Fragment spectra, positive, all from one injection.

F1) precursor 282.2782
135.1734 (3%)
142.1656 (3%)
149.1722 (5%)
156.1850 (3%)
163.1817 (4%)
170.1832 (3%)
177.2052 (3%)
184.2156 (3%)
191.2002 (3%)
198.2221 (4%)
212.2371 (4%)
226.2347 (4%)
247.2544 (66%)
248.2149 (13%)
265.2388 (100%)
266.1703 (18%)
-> Tentative composition C18H36NO+. RT 9.8 min.

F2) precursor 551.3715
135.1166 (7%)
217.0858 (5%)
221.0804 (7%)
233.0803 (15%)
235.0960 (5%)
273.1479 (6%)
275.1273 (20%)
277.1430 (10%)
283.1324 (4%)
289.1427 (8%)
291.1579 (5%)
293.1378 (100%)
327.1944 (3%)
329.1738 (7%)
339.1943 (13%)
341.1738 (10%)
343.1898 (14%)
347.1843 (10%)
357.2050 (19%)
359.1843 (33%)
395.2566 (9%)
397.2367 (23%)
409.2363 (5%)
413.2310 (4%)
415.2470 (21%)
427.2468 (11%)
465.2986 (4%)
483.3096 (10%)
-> Tentative composition C35H51O5+. Likely class: Prenol lipids. (p = 0.76). RT 9.8 min.
Peaks:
  135.1166: C10H15+
  217.0858: C13H13O3+
  221.0804: C12H13O4+
  233.0803: C13H13O4+
  235.0960: C13H15O4+
  273.1479: C17H21O3+
  275.1273: C16H19O4+
  277.1430: C16H21O4+
  289.1427: C17H21O4+
  291.1579: C17H23O4+
  293.1378: C16H21O5+
  329.1738: C20H25O4+
  339.1943: C22H27O3+
  341.1738: C21H25O4+
  343.1898: C21H27O4+
  347.1843: C20H27O5+
  357.2050: C22H29O4+
  359.1843: C21H27O5+
  395.2566: C26H35O3+
  397.2367: C25H33O4+
  409.2363: C26H33O4+
  415.2470: C25H35O5+
  427.2468: C26H35O5+
  465.2986: C30H41O4+ (C5H10O lost)
  483.3096: C30H43O5+ (C5H8 lost)

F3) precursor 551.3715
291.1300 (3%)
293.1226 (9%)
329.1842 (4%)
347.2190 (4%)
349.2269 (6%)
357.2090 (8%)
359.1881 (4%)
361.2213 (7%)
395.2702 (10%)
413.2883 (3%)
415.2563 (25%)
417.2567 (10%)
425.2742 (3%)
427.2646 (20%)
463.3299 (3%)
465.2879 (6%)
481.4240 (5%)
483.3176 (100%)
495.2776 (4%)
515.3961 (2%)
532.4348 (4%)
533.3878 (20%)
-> Tentative composition C35H51O5+. This scan alone may not settle the call. Much of the strong signal is not assigned to this ion. RT 9.8 min.

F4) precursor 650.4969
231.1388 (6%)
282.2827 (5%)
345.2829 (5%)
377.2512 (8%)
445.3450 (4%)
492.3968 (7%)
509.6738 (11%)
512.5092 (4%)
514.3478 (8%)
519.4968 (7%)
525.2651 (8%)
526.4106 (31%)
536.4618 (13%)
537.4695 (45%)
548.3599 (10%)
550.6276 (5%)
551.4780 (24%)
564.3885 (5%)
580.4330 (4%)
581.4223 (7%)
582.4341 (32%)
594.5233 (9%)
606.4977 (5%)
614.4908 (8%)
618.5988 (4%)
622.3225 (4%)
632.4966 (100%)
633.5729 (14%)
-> Tentative composition C38H68NO7+. RT 9.8 min.

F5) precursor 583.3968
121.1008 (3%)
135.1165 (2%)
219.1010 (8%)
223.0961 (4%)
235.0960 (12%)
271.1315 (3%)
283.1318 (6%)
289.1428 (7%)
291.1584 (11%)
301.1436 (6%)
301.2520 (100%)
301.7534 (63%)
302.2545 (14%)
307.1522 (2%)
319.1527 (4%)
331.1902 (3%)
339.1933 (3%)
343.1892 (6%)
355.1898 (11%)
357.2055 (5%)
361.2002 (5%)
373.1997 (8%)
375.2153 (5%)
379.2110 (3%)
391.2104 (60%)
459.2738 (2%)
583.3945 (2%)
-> Ion C36H55O6+, likely [M+H]+ of C36H54O6; structure open. This scan alone may not settle the call. (p = 0.71). RT 9.9 min.
Peaks:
  219.1010: C13H15O3+
  235.0960: C13H15O4+
  283.1318: C18H19O3+
  289.1428: C17H21O4+
  291.1584: C17H23O4+
  301.1436: C18H21O4+
  301.2520: C21H33O+
  343.1892: C21H27O4+
  355.1898: C22H27O4+
  357.2055: C22H29O4+
  361.2002: C21H29O5+
  373.1997: C22H29O5+
  375.2153: C22H31O5+
  391.2104: C22H31O6+
  583.3945: C36H55O6+ precursor

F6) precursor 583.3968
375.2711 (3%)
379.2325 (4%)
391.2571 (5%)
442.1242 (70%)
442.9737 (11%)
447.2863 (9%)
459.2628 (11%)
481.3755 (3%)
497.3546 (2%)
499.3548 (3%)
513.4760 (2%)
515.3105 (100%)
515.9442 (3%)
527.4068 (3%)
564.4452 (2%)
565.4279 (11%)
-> Tentative composition C36H55O6+. This scan alone may not settle the call. Much of the strong signal is not assigned to this ion. RT 9.9 min.

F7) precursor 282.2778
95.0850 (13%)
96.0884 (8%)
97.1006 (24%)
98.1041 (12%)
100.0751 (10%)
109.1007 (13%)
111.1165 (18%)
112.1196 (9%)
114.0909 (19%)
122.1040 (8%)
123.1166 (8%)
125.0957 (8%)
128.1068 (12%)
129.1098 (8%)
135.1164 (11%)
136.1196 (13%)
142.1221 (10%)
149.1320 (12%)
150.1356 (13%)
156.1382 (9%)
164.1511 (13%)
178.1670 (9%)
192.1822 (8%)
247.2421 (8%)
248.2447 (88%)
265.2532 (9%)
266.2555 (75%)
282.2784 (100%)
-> Ion formula C18H36NO+; adduct and structure open. RT 9.9 min.

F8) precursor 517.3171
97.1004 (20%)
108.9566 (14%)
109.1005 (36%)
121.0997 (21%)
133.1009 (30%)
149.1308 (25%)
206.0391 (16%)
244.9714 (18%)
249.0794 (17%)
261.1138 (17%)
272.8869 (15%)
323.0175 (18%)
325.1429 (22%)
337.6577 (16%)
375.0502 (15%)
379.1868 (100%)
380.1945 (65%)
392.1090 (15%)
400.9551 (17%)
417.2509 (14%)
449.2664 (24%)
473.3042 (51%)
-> Fragments with one fitting formula: 133.1009 C10H13+, 109.1005 C8H13+, 97.1004 C7H13+. RT 9.9 min.

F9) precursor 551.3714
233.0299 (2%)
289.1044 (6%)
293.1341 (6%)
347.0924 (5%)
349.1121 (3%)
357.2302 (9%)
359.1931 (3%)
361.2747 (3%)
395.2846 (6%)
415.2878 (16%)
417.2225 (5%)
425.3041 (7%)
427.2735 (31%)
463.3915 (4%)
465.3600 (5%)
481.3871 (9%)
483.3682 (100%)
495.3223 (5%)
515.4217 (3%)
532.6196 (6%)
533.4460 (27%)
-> Tentative composition C35H51O5+. This scan alone may not settle the call. Much of the strong signal is not assigned to this ion. RT 9.9 min.

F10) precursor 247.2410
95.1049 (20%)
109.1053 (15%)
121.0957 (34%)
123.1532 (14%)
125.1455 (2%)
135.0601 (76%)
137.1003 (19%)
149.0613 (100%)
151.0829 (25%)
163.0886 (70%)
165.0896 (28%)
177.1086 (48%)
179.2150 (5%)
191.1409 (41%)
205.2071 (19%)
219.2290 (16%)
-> Ion formula C18H31+; adduct and structure open. This scan alone may not settle the call. Much of the strong signal is not assigned to this ion. RT 10.0 min.

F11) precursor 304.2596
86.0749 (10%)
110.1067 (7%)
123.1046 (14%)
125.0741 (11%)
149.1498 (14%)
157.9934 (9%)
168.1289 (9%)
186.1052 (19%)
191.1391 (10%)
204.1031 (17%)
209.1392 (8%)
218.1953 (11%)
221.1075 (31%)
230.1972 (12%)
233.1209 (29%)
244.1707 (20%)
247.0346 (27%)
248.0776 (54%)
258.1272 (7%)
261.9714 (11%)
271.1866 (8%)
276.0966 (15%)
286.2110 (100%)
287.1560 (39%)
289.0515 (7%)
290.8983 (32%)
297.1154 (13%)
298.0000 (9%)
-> Tentative composition C18H35NNaO+. This ion alone may not settle the call. Much of the strong signal is not assigned to this ion. RT 10.0 min.

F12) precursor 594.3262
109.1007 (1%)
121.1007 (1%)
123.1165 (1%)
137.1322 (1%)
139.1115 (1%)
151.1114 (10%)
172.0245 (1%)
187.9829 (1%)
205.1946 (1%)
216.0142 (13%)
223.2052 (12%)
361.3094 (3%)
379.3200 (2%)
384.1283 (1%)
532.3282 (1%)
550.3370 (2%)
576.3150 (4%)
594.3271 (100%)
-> Tentative formulas, best first: C32H52NO5S2+ 0.54. Under C32H52NO5S2+: fragment formulas: 576.3150 C32H50NO4S2+, 550.3370 C31H52NO3S2+, 532.3282 C31H50NO2S2+, 384.1283 C18H26NO4S2+, 379.3200 C24H43O3+, 361.3094 C24H41O2+, 223.2052 C15H27O+, 216.0142 C8H10NO2S2+, 205.1946 C15H25+, 187.9829 C6H6NO2S2+, 172.0245 C7H10NS2+, 151.1114 C10H15O+, 139.1115 C9H15O+, 137.1322 C10H17+, 123.1165 C9H15+, 121.1007 C9H13+, 109.1007 C8H13+. Mass differences fit H2O to 576.3150, CO2 to 550.3370. RT 10.0 min.

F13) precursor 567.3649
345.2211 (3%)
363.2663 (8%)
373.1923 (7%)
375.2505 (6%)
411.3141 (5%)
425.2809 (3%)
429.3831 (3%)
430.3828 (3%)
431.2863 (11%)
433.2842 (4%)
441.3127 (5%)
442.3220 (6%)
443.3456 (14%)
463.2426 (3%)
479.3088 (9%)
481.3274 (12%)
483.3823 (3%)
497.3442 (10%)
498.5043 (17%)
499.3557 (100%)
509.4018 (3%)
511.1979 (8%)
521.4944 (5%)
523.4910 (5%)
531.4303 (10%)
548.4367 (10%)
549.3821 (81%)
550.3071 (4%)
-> Tentative composition C35H51O6+. This scan alone may not settle the call. RT 10.0 min.

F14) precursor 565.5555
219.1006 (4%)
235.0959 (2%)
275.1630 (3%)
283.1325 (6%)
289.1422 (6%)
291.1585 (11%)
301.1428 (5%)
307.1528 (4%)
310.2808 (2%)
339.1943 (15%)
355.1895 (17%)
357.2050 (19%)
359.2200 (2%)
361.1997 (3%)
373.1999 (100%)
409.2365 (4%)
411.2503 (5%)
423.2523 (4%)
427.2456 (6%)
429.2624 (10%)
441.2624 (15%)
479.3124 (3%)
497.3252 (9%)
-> Tentative composition C36H71N2O2+. What was isolated is the M+2 isotope of that ion. RT 10.0 min.

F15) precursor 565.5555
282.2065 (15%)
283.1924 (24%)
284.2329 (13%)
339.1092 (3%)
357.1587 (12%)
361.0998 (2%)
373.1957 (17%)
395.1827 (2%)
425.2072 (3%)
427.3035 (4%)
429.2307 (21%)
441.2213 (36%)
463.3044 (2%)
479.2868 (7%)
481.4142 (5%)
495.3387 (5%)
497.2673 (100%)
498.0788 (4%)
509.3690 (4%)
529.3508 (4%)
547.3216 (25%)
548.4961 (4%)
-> Tentative composition C36H71N2O2+. What was isolated is the M+2 isotope of that ion. RT 10.0 min.

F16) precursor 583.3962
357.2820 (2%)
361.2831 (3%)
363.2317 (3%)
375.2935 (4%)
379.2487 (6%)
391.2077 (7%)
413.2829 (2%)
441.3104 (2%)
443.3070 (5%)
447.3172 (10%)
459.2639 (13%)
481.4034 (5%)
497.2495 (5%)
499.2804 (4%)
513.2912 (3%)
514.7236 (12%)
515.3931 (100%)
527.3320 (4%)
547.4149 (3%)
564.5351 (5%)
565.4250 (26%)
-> Ion formula C36H55O6+; adduct and structure open. This scan alone may not settle the call. RT 10.0 min.

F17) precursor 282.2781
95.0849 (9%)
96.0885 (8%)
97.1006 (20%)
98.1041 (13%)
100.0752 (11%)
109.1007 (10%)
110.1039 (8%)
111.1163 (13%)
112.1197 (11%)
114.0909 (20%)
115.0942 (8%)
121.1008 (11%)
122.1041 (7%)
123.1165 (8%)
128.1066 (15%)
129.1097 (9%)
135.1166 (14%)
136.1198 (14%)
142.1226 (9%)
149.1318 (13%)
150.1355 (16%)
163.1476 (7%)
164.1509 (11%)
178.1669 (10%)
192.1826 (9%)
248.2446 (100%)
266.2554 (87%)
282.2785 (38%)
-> Ion formula C18H36NO+; adduct and structure open. Much of the strong signal is not assigned to this ion. RT 10.1 min.

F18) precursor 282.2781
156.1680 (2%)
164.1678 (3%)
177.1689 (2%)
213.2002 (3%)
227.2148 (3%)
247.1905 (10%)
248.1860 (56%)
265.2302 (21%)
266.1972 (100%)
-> Tentative composition C18H36NO+. This scan alone may not settle the call. Much of the strong signal is not assigned to this ion. RT 10.1 min.

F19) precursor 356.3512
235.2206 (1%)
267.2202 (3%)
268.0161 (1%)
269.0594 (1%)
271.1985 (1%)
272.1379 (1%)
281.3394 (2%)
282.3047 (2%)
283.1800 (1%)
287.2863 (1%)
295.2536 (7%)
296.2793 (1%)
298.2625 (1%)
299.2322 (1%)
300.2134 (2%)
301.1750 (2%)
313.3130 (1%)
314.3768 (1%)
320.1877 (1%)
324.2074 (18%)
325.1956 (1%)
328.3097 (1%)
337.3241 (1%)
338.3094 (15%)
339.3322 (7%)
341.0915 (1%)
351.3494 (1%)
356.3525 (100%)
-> Tentative composition C22H46NO2+. RT 10.1 min.

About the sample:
Source given for the study: soil microbial community
Mass spectrometer: LTQ Orbitrap Velos Pro
This injection: time: 20 min after wet-up; treatment: rewetting with water to 19% gravimetric water; method: LC-MS/MS positive mode, reversed-phase lipidomics; material: arid grassland soil
Project: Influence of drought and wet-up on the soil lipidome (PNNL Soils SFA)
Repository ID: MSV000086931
